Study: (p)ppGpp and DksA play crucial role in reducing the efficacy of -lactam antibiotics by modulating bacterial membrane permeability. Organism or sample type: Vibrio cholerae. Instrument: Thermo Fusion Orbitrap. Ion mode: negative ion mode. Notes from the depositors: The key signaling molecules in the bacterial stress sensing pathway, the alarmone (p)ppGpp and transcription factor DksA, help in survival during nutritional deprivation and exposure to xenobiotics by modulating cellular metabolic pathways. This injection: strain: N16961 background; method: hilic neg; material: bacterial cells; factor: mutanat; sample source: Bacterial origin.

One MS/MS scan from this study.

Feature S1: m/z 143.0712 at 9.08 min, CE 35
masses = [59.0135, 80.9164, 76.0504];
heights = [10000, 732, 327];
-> Likely formula C7H12O3 ([M-H]-, ion C7H11O3-). The spectrum may be mixed.
Assigned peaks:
  59.0135: C2H3O2- (C5H8O lost)
